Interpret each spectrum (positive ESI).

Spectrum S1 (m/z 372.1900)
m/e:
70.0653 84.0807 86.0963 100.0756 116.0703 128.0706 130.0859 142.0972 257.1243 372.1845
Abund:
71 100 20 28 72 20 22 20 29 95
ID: Fragments with one fitting formula: 142.0972 C6H12N3O+, 130.0859 C6H12NO2+, 128.0706 C6H10NO2+, 116.0703 C5H10NO2+, 100.0756 C5H10NO+, 86.0963 C5H12N+, 84.0807 C5H10N+, 70.0653 C4H8N+. No confident formula. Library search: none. Observed at 29 s.

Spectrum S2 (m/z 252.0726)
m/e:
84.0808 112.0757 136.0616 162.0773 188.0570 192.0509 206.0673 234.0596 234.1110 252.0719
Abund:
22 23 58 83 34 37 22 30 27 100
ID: Tentatively 2-(9H-purin-6-ylamino)butanedioic acid, O=C(O)CC(Nc1ncnc2[nH]cnc12)C(=O)O (C9H9N5O4, [M+H]+). Observed at 41 s.
Candidates for C9H9N5O4 [M+H]+, with the chance of each: 0.52 2-(9H-purin-6-ylamino)butanedioic acid, O=C(O)CC(Nc1ncnc2[nH]cnc12)C(=O)O | 0.05 O=C(O)CC(N=c1ncnc2[nH][nH]cc1-2)C(=O)O (in silico) | 0.43 not listed
Peaks: 112.0757 = C6H10NO+ | 136.0616 = C5H6N5+ | 162.0773 = C7H8N5+ (loss of C2H2O4) | 188.0570 = C8H6N5O+ (loss of CH2O2 + H2O) | 192.0509 = C7H6N5O2+ (loss of C2H4O2) | 206.0673 = C8H8N5O2+ (loss of CH2O2) | 252.0719 = precursor

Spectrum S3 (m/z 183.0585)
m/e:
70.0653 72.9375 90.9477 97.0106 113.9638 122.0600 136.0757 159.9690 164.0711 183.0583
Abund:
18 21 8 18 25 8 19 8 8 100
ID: Ion formula probably C8H11N2OS+. This scan alone may not settle the call. Observed at 132 s.

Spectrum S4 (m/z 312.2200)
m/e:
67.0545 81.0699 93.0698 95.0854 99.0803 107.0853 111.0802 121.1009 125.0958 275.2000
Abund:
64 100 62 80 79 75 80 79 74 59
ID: Fragments with one fitting formula: 121.1009 C9H13+, 111.0802 C7H11O+, 107.0853 C8H11+, 99.0803 C6H11O+, 95.0854 C7H11+, 93.0698 C7H9+, 81.0699 C6H9+, 67.0545 C5H7+. No confident formula. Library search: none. Observed at 215 s.

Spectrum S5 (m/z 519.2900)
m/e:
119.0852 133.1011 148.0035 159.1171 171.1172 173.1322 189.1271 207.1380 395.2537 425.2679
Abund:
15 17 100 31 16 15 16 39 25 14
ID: Fragments with one fitting formula: 173.1322 C13H17+, 171.1172 C13H15+, 159.1171 C12H15+, 133.1011 C10H13+, 119.0852 C9H11+. No confident formula. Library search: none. Observed at 235 s.

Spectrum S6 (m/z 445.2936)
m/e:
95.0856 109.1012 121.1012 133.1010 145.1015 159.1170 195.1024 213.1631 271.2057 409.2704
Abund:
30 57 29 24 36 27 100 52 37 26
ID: Fragments with one fitting formula: 159.1170 C12H15+, 145.1015 C11H13+, 133.1010 C10H13+, 121.1012 C9H13+, 109.1012 C8H13+, 95.0856 C7H11+. No confident formula. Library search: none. Observed at 263 s.

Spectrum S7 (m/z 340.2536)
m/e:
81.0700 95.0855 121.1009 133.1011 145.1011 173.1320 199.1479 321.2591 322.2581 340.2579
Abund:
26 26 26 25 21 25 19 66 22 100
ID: Ion formula probably C18H36NaO4+. The selected precursor is its M+1 isotope peak. Observed at 312 s.

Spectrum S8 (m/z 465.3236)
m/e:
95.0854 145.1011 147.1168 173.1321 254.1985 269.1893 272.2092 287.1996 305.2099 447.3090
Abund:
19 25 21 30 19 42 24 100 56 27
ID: Fragments with one fitting formula: 173.1321 C13H17+, 147.1168 C11H15+, 145.1011 C11H13+, 95.0854 C7H11+. No confident formula. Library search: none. Observed at 315 s.

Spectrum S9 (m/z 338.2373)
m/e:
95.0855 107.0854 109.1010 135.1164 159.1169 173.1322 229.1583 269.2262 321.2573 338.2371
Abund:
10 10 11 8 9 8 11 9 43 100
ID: Fragments with one fitting formula: 173.1322 C13H17+, 159.1169 C12H15+, 135.1164 C10H15+, 109.1010 C8H13+, 107.0854 C8H11+, 95.0855 C7H11+. No confident formula. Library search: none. Observed at 322 s.

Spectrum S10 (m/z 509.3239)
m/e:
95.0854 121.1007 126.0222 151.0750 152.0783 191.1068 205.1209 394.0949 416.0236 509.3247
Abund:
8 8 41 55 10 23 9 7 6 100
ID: Fragments with one fitting formula: 121.1007 C9H13+, 95.0854 C7H11+. No confident formula. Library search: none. Observed at 327 s.

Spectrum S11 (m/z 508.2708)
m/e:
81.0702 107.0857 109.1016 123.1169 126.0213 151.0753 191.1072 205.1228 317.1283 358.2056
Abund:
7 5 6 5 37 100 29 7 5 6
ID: Likely formula C27H41NO6S ([M+H]+, ion C27H42NO6S+). This scan alone may not settle the call. Observed at 330 s.
Candidates for C27H41NO6S [M+H]+, with the chance of each: 0.17 CC(=CCCC1(C)CCc2cc(O)c(C)c(C)c2O1)CCC=C(C)CCC(=O)NCCS(=O)(=O)O (in silico) | 0.83 not listed
Peaks: 81.0702 = C6H9+ | 107.0857 = C8H11+ | 109.1016 = C8H13+ | 123.1169 = C9H15+ | 126.0213 = C2H8NO3S+ | 151.0753 = C9H11O2+ | 191.1072 = C12H15O2+ | 205.1228 = C13H17O2+ | 358.2056 = C18H32NO4S+

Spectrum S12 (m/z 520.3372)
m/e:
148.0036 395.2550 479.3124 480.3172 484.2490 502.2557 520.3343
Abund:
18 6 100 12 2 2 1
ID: Formula candidates: C28H46N3O6+ (score 0.13, explains 70%). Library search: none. Observed at 382 s.

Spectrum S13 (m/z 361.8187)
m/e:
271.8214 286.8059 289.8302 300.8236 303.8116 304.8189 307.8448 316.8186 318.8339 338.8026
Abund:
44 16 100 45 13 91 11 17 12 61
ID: Reads as inorganic or metal-containing ion. Observed at 717 s.

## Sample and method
Sample origin: Mus musculus
Acquired on: Q Exactive
Latitude and longitude as deposited: 42.06 N, 87.67 W
Treatment: MV
Method: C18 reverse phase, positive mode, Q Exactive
Extract: methanol-water (1:1)
Time: pre sleep deprivation
Sleep: sleep deprivation
Material: stool
Strain: C57BL/6N
Data set: ONR Primary - Stool
MassIVE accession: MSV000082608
